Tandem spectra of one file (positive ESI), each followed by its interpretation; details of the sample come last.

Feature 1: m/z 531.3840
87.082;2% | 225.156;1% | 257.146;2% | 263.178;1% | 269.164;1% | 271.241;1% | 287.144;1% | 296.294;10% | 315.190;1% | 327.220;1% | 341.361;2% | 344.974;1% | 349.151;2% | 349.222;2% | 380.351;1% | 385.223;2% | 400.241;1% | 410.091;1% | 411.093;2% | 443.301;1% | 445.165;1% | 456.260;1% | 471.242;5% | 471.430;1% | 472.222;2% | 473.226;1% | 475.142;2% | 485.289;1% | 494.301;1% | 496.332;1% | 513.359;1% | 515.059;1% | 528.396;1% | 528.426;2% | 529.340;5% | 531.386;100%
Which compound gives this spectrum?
Ion formula probably C27H56NaO8+. This ion alone may not settle the call. Observed at 7.0 min.

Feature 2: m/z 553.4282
80.964;2% | 89.062;6% | 91.055;2% | 101.068;2% | 133.087;34% <C6H13O3+> | 177.035;2% | 177.112;18% <C8H17O4+> | 178.116;2% | 221.137;11% <C10H21O5+> | 227.200;2% | 265.164;4% <C12H25O6+> | 283.176;2% | 298.346;4% | 327.200;5% <C14H31O8+> | 371.228;100% <C16H35O9+> | 372.232;31% | 373.245;2% | 523.306;3% | 538.995;2% | 550.327;2% | 550.625;44% | 551.626;29% | 553.423;6%
Identity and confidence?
Ion formula probably C29H61O9+. (p = 0.69). Observed at 6.9 min.
Candidates for C29H60O9 [M+H]+, with the chance of each: CCCCCCCCCCCC(C)OCCOCCOCCOCCOCCOCCOCCOCCO: 0.41; CCCCCCCCCCCCCOCCOCCOCCOCCOCCOCCOCCOCCO: 0.05; other: 0.54

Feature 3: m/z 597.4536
89.060;6% <C4H9O2+> | 101.096;6% <C6H13O+> | 125.088;9% | 133.087;27% <C6H13O3+> | 143.070;7% <C7H11O3+> | 145.123;15% <C8H17O2+> | 177.139;12% | 191.126;6% <C9H19O4+> | 221.142;9% | 228.104;8% | 228.202;8% | 243.154;11% | 260.955;8% | 285.090;7% | 297.298;13% | 311.322;7% | 321.245;7% <C20H33O3+> | 327.180;11% <C17H27O6+> | 332.251;7% | 335.765;9% | 341.212;11% | 354.235;10% | 354.281;10% | 371.223;15% <C16H35O9+> | 389.246;7% | 393.228;9% | 415.255;100% <C18H39O10+> | 416.255;17% | 417.258;7% | 430.271;11% | 498.160;8% | 545.286;7% | 564.321;7% | 594.368;8% | 595.258;6% | 597.451;7% <C31H65O10+ (precursor)>
Annotation?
Ion formula probably C31H65O10+. This scan alone may not settle the call. (p = 0.79). Observed at 6.9 min.
Candidates for C31H64O10 [M+H]+, with the chance of each: CCCCCCCC(CCCCC)OCCOCCOCCOCCOCCOCCOCCOCCOCCO: 0.11; CCCCCCCCCCCCCOCCOCCOCCOCCOCCOCCOCCOCCOCCO: 0.10; other: 0.79

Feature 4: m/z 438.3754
89.061;13% | 109.101;4% | 121.104;4% | 133.086;12% | 137.095;6% <C9H13O+> | 157.116;4% | 161.128;4% | 173.131;5% <C13H17+> | 177.114;7% | 187.114;8% | 199.149;6% <C15H19+> | 201.159;4% | 204.182;4% | 210.145;4% | 217.161;3% | 219.171;5% | 227.181;7% <C17H23+> | 239.149;100% <C10H23O6+> | 239.205;4% | 240.154;8% | 247.196;4% | 272.217;4% | 286.227;4% | 293.109;4% | 311.283;4% | 322.210;4% | 363.288;3% | 398.276;4% | 409.347;11% | 410.352;4% | 416.188;5% | 419.333;6% | 421.357;21% | 422.352;6% <C22H48NO6+ (CH4 lost)> | 423.320;5% | 438.371;14%
Which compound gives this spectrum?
Ion formula probably C23H52NO6+. This ion alone may not settle the call. (p = 0.83). Observed at 7.0 min.

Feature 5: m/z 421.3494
89.060;3% | 90.063;3% | 111.116;2% | 113.133;2% | 117.090;3% | 125.103;3% | 133.087;23% | 143.070;3% | 147.106;2% | 167.038;2% | 170.197;2% | 173.127;2% | 177.112;14% | 182.095;2% | 195.122;3% | 203.142;2% | 203.175;3% | 204.085;3% | 209.100;3% | 233.094;2% | 239.149;100% <C10H23O6+> | 239.244;2% | 240.152;3% | 245.230;2% | 315.288;2% | 317.972;2% | 325.274;2% | 337.214;3% | 365.279;3% | 384.224;3% | 391.327;2% | 405.295;2% | 419.255;3%
What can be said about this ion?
C23H49O6+; most likely C23H48O6 as [M+H]+. No structure assigned. Class: Organooxygen compounds. (p = 0.86). Observed at 7.0 min.
Candidates for C23H48O6 [M+H]+, with the chance of each: CCCCCCCCCCCC(C)OCCOCCOCCOCCOCCO (in silico): 0.08; 2-[2-[2-[2-(2-tridecoxyethoxy)ethoxy]ethoxy]ethoxy]ethanol, CCCCCCCCCCCCCOCCOCCOCCOCCOCCO: 0.07; CCCCCCCCCC(CCC)OCCOCCOCCOCCOCCO: 0.04; other: 0.81

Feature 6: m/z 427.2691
89.060;16% <C4H9O2+> | 123.088;8% | 133.089;17% | 151.097;15% <C6H15O4+> | 155.186;5% | 161.125;7% | 165.044;2% | 177.110;4% | 183.113;5% | 203.171;3% | 241.248;5% | 253.155;3% | 271.161;4% | 285.273;4% | 291.118;4% | 295.966;8% | 312.294;3% | 317.150;3% | 347.315;100% <C20H43O4+ (SO3 lost)> | 348.318;10% | 349.317;5% | 363.237;6% <C18H35O7+ (C2H8S lost)> | 380.198;2% | 385.280;4% | 387.169;6% | 394.210;7% | 406.228;4% | 425.342;8%
What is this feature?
[M+H]+ of C20H42O7S; a weak lead is 2-[2-(2-tetradecoxyethoxy)ethoxy]ethyl hydrogen sulfate, CCCCCCCCCCCCCCOCCOCCOCCOS(=O)(=O)O or something close to it. This scan alone may not settle the call. (p = 0.58). Observed at 7.0 min.
Candidates for C20H42O7S [M+H]+, with the chance of each: 2-[2-(2-tetradecoxyethoxy)ethoxy]ethyl hydrogen sulfate, CCCCCCCCCCCCCCOCCOCCOCCOS(=O)(=O)O: 0.58; other: 0.42

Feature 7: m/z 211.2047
81.070;23% <C6H9+> | 85.102;100% <C6H13+> | 95.086;40% <C7H11+> | 99.114;16% | 110.106;15% | 111.119;48% | 112.122;18% | 115.113;15% <C7H15O+ (C7H12 lost)> | 123.109;17% | 137.132;47% <C10H17+ (C4H10O lost)> | 193.004;12%
Best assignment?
Ion formula probably C14H27O+. (p = 0.79). Observed at 7.0 min.
Candidates for C14H26O [M+H]+, with the chance of each: 5-(2-bicyclo[2.2.1]heptanyl)-2,4-dimethylpentan-1-ol, CC(CO)CC(C)CC1CC2CCC1C2: 0.11; Sandalore, CC1=CCC(CCC(C)C(C)O)C1(C)C: 0.03; other: 0.86

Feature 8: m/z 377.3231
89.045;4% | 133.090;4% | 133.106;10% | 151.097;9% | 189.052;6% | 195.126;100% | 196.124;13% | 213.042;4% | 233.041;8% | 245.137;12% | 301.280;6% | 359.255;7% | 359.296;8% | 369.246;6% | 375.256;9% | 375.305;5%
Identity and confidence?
Ion formula probably C21H45O5+. This scan alone may not settle the call. Some main peaks are unassigned, so the spectrum may be mixed. Observed at 7.0 min.

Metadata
Species: Homo sapiens
Instrument: maXis
Preparation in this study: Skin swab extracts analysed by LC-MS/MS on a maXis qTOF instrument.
Material: skin swab extract
Study: skin swabs
